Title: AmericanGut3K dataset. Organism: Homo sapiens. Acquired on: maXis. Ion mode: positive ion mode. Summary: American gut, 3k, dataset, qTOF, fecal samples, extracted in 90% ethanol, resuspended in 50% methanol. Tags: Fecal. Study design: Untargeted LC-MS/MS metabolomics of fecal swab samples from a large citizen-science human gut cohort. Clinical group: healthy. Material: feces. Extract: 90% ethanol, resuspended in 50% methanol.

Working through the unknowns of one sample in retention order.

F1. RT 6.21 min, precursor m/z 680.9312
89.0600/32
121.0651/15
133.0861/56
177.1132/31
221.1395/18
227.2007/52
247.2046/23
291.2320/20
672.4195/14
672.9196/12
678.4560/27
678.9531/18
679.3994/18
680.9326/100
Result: Small ions: 133.0861 C6H13O3+, 121.0651 C8H9O+, 89.0600 C4H9O2+. Often a marker: 133.0861 (polyethylene glycol unit), 89.0600 (polyethylene glycol unit); isomers are possible. Formula: undetermined. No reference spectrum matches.

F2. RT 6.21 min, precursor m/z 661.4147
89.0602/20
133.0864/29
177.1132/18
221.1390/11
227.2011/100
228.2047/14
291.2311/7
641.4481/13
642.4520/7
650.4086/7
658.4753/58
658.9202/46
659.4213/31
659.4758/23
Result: Small ions: 133.0864 C6H13O3+, 89.0602 C4H9O2+. Often a marker: 133.0864 (polyethylene glycol unit), 89.0602 (polyethylene glycol unit); isomers are possible. Formula: undetermined. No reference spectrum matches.

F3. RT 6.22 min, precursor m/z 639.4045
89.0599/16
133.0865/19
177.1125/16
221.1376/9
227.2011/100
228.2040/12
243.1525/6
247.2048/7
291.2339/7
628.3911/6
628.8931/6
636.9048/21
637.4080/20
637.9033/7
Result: [M+Na]+ of C33H60O10; best candidate, uncertain: Nonoxynol-9, CCCCCCCCCc1ccc(OCCOCCOCCOCCOCCOCCOCCOCCOCCO)cc1.
Chance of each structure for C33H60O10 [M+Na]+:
- Nonoxynol-9, CCCCCCCCCc1ccc(OCCOCCOCCOCCOCCOCCOCCOCCOCCO)cc1 (65%)
- not listed (35%)
Peak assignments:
- 247.2048 = C17H27O+
- 227.2011 = C14H27O2+
- 221.1376 = C10H21O5+
- 177.1125 = C8H17O4+
- 133.0865 = C6H13O3+
- 89.0599 = C4H9O2+

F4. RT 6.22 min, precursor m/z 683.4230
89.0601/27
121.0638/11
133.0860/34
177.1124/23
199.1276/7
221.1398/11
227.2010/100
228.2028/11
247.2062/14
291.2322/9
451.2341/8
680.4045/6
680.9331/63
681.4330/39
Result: Small ions: 133.0860 C6H13O3+, 89.0601 C4H9O2+. Often a marker: 133.0860 (polyethylene glycol unit), 89.0601 (polyethylene glycol unit); isomers are possible. Formula: undetermined. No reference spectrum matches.

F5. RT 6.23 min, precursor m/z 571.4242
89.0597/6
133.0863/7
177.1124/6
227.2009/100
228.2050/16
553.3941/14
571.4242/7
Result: Small ions: 133.0863 C6H13O3+, 89.0597 C4H9O2+. Formula: undetermined. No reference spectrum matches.

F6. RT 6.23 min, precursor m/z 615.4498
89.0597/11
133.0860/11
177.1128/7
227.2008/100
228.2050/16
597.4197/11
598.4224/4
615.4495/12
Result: Small ions: 133.0860 C6H13O3+, 89.0597 C4H9O2+. Formula: undetermined. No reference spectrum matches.

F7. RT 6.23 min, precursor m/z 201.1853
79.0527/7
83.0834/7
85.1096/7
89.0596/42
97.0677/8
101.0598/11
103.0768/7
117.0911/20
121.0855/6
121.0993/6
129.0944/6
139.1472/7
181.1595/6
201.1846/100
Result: Tentatively Dodecanoic acid, CCCCCCCCCCCC(=O)O or a related isomer (C12H24O2, [M+H]+).
Chance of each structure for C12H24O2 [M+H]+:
- Dodecanoic acid, CCCCCCCCCCCC(=O)O (25%)
- Decyl acetate, CCCCCCCCCCOC(C)=O (11%)
- Methyl undecanoate, CCCCCCCCCCC(=O)OC (8%)
- Octyl butyrate, CCCCCCCCOC(=O)CCC (5%)
- not listed (51%)
Peak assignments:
- 201.1846 = precursor
- 139.1472 = C10H19+ (loss of C2H6O2)
- 117.0911 = C6H13O2+ (loss of C6H12)
- 101.0598 = C5H9O2+

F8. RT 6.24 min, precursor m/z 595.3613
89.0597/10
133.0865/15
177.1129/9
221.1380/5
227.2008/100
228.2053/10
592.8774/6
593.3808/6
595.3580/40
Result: Small ions: 133.0865 C6H13O3+, 89.0597 C4H9O2+. Often a marker: 133.0865 (polyethylene glycol unit); isomers are possible. Formula: undetermined. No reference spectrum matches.

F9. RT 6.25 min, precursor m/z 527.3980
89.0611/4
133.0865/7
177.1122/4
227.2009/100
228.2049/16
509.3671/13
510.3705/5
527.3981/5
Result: Best ion formula, uncertain: C26H56NO9+. The selected precursor is its M+1 isotope peak.

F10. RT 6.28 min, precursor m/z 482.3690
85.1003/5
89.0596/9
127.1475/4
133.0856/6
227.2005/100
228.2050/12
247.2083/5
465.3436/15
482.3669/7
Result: Likely CCCCCCCCCCCC(=O)OCCOCCOCCOCCOCCOCCO or a close isomer (C24H48O8, [M+NH4]+). Class: Fatty Acyls.
Chance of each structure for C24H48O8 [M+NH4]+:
- CCCCCCCCCCCC(=O)OCCOCCOCCOCCOCCOCCO (74%)
- not listed (26%)
Peak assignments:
- 482.3669 = precursor
- 465.3436 = C24H49O8+ (loss of NH3)
- 227.2005 = C14H27O2+
- 133.0856 = C6H13O3+
- 127.1475 = C9H19+
- 89.0596 = C4H9O2+
- 85.1003 = C6H13+

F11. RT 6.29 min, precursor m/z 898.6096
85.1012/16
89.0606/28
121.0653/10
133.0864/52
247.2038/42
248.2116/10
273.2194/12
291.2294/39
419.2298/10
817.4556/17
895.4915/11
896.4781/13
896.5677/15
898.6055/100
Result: Likely formula C45H84O16 ([M+NH4]+, ion C45H88NO16+). Class: Phenol ethers.
Chance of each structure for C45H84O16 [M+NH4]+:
- CCCCCCCCCc1ccc(OCCOCCOCCOCCOCCOCCOCCOCCOCCOCCOCCOCCOCCOCCOCCO)cc1 (44%)
- CCCCCCCCCc1ccccc1OCCOCCOCCOCCOCCOCCOCCOCCOCCOCCOCCOCCOCCOCCOCCO (5%)
- not listed (51%)
Peak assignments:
- 898.6055 = precursor
- 419.2298 = C23H33NO6+•
- 291.2294 = C19H31O2+
- 273.2194 = C19H29O+
- 248.2116 = C17H28O+•
- 247.2038 = C17H27O+
- 133.0864 = C6H13O3+
- 121.0653 = C8H9O+
- 85.1012 = C6H13+

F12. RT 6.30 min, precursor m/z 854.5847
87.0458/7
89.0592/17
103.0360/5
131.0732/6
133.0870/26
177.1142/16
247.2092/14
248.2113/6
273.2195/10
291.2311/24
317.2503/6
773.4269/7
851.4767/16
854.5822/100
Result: Best ion formula, uncertain: C43H84NO15+. A better scan would help confirm this.

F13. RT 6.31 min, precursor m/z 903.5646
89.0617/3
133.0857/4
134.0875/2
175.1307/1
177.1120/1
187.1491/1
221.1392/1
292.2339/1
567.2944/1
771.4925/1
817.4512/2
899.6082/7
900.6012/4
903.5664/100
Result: Best ion formula, uncertain: C45H84NaO16+. Another ion of the same compound would help confirm this.

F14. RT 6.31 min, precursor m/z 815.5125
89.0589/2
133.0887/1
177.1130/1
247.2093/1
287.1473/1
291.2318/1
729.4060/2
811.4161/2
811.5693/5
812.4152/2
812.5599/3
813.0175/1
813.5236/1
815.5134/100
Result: Best ion formula, uncertain: C41H76NaO14+. Another ion of the same compound would help confirm this.

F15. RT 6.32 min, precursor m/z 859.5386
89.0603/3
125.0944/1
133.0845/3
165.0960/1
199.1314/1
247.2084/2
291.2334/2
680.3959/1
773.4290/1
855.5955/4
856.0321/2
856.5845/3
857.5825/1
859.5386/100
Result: Best ion formula, uncertain: C43H80NaO15+. A better scan would help confirm this.

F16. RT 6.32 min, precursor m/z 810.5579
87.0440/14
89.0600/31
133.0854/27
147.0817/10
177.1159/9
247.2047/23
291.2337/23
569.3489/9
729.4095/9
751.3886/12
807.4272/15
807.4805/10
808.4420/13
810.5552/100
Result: Best ion formula, uncertain: C41H80NO14+. A better scan would help confirm this.

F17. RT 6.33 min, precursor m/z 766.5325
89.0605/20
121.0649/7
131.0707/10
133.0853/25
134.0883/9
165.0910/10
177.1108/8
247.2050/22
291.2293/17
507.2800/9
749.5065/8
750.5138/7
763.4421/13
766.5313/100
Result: Best ion formula, uncertain: C39H76NO13+.
Chance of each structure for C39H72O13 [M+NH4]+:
- CCCCCCCCCc1ccc(OCCOCCOCCOCCOCCOCCOCCOCCOCCOCCOCCOCCO)cc1 (48%)
- not listed (52%)
Peak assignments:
- 766.5313 = precursor
- 749.5065 = C39H73O13+ (loss of NH3)
- 507.2800 = C24H43O11+
- 291.2293 = C19H31O2+
- 247.2050 = C17H27O+
- 177.1108 = C8H17O4+
- 165.0910 = C10H13O2+
- 133.0853 = C6H13O3+
- 131.0707 = C6H11O3+
- 121.0649 = C8H9O+
- 89.0605 = C4H9O2+

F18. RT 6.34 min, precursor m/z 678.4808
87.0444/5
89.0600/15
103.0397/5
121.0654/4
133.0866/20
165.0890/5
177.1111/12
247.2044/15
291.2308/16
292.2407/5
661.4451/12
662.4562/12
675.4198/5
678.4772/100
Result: Tentatively CCCCCCCCCc1ccc(OCCOCCOCCOCCOCCOCCOCCOCCOCCOCCO)cc1 or a related isomer (C35H64O11, [M+NH4]+).
Chance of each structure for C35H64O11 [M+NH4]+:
- CCCCCCCCCc1ccc(OCCOCCOCCOCCOCCOCCOCCOCCOCCOCCO)cc1 (34%)
- CC(C)C(C)CC(C)(C)c1ccc(OCCOCCOCCOCCOCCOCCOCCOCCOCCOCCO)cc1 (6%)
- CC(C)CC(C)CC(C)c1ccc(OCCOCCOCCOCCOCCOCCOCCOCCOCCOCCO)cc1 (5%)
- CC(C)CCCCCCc1ccc(OCCOCCOCCOCCOCCOCCOCCOCCOCCOCCO)cc1 (5%)
- CCCCCCC(C)(C)c1ccc(OCCOCCOCCOCCOCCOCCOCCOCCOCCOCCO)cc1 (5%)
- not listed (45%)
Peak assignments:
- 678.4772 = precursor
- 292.2407 = C19H32O2+•
- 291.2308 = C19H31O2+
- 247.2044 = C17H27O+
- 177.1111 = C8H17O4+
- 133.0866 = C6H13O3+
- 121.0654 = C8H9O+
- 103.0397 = C4H7O3+
- 89.0600 = C4H9O2+
- 87.0444 = C4H7O2+

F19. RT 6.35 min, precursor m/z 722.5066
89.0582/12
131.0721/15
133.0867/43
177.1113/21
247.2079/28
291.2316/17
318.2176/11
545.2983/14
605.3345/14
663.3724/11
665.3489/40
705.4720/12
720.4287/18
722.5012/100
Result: Composition C37H72NO12+; not identified further. A better scan would help confirm this.

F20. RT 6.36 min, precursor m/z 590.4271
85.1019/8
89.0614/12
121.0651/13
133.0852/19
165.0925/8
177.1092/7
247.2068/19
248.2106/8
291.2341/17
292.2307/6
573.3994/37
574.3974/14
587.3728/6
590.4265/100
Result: Composition C31H60NO9+; not identified further. A better scan would help confirm this.
Peak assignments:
- 590.4265 = precursor
- 574.3974 = C30H56NO9+ (loss of CH4)
- 573.3994 = C31H57O9+ (loss of NH3)
- 121.0651 = C8H9O+
- 85.1019 = C6H13+

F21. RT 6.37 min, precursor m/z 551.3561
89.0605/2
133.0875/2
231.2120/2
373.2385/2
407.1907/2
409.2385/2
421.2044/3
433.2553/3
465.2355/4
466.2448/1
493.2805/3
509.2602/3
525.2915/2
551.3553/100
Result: Best ion formula, uncertain: C31H51O8+. A better scan would help confirm this.

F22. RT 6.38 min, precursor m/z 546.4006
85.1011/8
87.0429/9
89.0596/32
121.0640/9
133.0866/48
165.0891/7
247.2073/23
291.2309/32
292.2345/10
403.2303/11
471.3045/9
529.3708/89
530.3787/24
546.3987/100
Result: Tentatively CCCCCCCCCc1ccc(OCCOCCOCCOCCOCCOCCOCCO)cc1 or a related isomer (C29H52O8, [M+NH4]+).
Chance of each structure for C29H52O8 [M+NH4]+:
- CCCCCCC(C)(C)c1ccc(OCCOCCOCCOCCOCCOCCOCCO)cc1 (21%)
- CCCCCCCCCc1ccc(OCCOCCOCCOCCOCCOCCOCCO)cc1 (12%)
- not listed (67%)
Peak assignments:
- 546.3987 = precursor
- 529.3708 = C29H53O8+ (loss of NH3)
- 403.2303 = C20H35O8+
- 291.2309 = C19H31O2+
- 121.0640 = C8H9O+
- 87.0429 = C4H7O2+
- 85.1011 = C6H13+

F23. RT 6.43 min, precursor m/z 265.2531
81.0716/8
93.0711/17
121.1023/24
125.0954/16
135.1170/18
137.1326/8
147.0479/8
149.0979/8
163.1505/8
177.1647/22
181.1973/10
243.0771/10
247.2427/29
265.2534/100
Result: Composition C18H33O+; not identified further.

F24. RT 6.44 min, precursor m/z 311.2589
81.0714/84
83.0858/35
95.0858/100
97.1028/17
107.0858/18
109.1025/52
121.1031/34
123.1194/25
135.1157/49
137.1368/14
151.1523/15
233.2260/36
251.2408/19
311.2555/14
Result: Composition C19H35O3+; not identified further. A better scan would help confirm this.

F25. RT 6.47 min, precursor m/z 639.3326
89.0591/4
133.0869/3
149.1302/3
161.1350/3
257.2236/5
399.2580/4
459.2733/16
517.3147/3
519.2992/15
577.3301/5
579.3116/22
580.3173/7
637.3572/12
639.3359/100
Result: Best ion formula, uncertain: C31H52NaO12+. A better scan would help confirm this.
Peak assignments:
- 639.3359 = precursor
- 579.3116 = C29H48NaO10+ (loss of C2H4O2)
- 577.3301 = C30H50NaO9+ (loss of CH2O3)
- 459.2733 = C25H40NaO6+
- 399.2580 = C18H39O9+
- 89.0591 = C4H9O2+

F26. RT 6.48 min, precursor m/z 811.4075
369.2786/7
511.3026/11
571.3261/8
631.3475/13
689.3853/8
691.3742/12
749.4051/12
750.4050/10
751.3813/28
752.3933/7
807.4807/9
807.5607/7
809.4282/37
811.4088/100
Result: Best ion formula, uncertain: C39H64NaO16+.
Peak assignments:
- 811.4088 = precursor
- 751.3813 = C37H60NaO14+ (loss of C2H4O2)
- 750.4050 = C36H62O16+•
- 749.4051 = C38H62NaO13+ (loss of CH2O3)
- 631.3475 = C33H52NaO10+
- 571.3261 = C31H48NaO8+
- 511.3026 = C29H44NaO6+
- 369.2786 = C25H37O2+

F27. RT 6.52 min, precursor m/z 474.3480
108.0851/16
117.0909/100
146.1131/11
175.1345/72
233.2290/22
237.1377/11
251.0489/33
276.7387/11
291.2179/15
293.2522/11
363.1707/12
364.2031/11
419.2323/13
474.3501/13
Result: Formula: undetermined. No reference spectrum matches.

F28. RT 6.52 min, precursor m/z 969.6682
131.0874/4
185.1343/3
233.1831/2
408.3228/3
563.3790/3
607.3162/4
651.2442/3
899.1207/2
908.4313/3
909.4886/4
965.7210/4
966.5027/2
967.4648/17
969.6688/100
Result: Composition C48H98NaO17+; not identified further. Another ion of the same compound would help confirm this.

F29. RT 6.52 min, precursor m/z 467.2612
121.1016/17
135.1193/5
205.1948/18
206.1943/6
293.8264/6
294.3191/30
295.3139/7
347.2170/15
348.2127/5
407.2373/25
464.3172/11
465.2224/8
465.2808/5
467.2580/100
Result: Best ion formula, uncertain: C23H40NaO8+.
